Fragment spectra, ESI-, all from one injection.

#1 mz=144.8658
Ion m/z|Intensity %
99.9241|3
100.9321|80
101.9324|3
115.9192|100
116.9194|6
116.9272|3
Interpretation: Reads as inorganic or metal-containing ion. The spectrum may be mixed. tR 3.8 min. Energy setting: 21.5.

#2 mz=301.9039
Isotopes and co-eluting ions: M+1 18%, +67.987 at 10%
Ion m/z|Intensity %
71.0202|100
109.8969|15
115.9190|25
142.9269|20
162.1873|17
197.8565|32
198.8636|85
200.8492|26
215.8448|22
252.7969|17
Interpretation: Reads as inorganic or metal-containing ion. tR 3.8 min. Energy setting: 21.5.

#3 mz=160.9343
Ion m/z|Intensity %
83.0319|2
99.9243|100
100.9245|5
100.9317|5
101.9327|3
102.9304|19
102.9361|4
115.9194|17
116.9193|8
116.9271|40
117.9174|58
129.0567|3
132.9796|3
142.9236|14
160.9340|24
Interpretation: Reads as inorganic or metal-containing ion. The spectrum may be mixed. tR 3.8 min. Energy setting: 21.5.

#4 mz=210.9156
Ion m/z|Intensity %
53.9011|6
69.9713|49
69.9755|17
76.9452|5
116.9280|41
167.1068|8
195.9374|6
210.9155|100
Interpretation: Reads as inorganic or metal-containing ion. tR 3.8 min. Energy setting: 21.5.

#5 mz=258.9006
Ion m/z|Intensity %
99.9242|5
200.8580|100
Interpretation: Reads as inorganic or metal-containing ion. This scan alone may not settle the call. tR 3.8 min. Energy setting: 21.5.

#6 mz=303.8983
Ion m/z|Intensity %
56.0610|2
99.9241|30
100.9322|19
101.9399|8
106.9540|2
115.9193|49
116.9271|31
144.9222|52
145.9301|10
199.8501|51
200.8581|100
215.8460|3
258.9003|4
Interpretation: Reads as inorganic or metal-containing ion. tR 3.8 min. Energy setting: 21.5.

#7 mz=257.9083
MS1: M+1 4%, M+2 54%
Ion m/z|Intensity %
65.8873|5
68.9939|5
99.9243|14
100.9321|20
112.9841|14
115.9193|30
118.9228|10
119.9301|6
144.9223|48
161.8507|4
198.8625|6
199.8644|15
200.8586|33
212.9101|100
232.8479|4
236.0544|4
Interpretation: Reads as inorganic or metal-containing ion. tR 3.8 min. Energy setting: 21.5.

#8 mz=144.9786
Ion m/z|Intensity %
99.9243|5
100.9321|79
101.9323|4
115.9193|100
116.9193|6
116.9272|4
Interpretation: Reads as inorganic or metal-containing ion. The spectrum may be mixed. tR 3.8 min. Energy setting: 21.5.

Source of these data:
Organism: Solanum lycopersicum
Instrument: Thermo Q Exactive Plus Orbitrap
Sample metadata: extract: isopropanol/chloroform/methanol lipid extraction; strain: Moneymaker; treatment: hypoxia (48 h waterlogging); material: roots; method: C30 reversed phase, negative mode; chromatography: Reversed phase; Thermo Accucore C30 (150 x 2.1mm,2.6um)
Project: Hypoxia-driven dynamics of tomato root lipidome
